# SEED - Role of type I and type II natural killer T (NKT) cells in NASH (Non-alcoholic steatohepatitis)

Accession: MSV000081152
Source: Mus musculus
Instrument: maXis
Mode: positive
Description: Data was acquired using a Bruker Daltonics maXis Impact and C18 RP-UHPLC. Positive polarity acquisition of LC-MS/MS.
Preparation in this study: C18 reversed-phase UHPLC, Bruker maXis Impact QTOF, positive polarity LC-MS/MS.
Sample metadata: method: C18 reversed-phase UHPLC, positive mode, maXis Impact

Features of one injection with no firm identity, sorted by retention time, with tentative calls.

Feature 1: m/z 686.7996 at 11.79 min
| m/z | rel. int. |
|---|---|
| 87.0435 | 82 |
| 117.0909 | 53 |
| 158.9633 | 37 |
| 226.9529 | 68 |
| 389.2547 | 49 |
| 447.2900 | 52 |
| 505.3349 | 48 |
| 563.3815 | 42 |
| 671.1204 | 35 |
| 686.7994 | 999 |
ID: Reads as inorganic or metal-containing ion. A better scan would help confirm this.

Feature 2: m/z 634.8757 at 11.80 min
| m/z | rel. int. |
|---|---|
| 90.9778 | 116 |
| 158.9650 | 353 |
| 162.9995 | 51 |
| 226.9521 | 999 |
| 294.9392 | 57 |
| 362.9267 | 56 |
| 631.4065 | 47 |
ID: Reads as inorganic or metal-containing ion.

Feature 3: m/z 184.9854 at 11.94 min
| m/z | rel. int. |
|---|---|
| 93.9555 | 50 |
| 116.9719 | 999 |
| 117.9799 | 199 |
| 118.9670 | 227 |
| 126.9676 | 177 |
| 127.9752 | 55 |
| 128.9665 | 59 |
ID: Reads as inorganic or metal-containing ion.

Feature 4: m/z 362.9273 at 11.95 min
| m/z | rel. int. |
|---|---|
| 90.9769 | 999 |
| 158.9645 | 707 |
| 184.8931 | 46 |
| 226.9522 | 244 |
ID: Reads as inorganic or metal-containing ion.

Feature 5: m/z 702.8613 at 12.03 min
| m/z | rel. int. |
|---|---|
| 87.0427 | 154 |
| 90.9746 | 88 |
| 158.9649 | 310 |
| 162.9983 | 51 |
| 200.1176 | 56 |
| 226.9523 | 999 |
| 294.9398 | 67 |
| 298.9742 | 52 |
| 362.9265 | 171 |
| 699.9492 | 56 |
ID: Reads as salt cluster ion (C7H14O21P2Na9+). A better scan would help confirm this.

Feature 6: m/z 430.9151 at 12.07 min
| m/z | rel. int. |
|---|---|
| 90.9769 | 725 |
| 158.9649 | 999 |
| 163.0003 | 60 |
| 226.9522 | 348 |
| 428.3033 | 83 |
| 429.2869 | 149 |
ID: Reads as salt cluster ion (C6H6O12Na7+).

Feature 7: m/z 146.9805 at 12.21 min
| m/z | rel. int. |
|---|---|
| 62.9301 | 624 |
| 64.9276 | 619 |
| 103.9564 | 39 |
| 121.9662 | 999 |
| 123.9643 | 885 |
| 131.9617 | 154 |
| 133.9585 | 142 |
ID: Reads as inorganic or metal-containing ion.

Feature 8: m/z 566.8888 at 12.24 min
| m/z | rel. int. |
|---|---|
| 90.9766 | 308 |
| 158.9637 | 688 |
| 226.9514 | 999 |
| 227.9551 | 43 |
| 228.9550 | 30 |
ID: Reads as inorganic or metal-containing ion.

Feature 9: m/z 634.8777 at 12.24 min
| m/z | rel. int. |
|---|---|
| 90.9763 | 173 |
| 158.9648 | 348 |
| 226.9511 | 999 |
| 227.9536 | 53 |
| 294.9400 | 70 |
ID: Reads as inorganic or metal-containing ion.

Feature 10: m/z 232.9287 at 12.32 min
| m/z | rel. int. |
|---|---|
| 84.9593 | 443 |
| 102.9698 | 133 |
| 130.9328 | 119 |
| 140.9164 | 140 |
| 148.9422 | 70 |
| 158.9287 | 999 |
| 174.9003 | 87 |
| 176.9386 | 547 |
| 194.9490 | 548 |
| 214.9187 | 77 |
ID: Reads as inorganic or metal-containing ion.

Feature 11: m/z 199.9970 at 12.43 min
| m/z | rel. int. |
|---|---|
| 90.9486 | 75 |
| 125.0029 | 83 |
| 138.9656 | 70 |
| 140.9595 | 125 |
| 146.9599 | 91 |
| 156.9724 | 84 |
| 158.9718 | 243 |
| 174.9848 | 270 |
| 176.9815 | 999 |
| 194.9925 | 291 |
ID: Reads as inorganic or metal-containing ion.

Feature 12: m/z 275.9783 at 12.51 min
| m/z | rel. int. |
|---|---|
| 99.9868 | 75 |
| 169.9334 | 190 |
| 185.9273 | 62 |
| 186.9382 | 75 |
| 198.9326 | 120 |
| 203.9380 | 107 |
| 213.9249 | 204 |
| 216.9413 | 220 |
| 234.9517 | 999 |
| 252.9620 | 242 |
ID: Reads as inorganic or metal-containing ion.
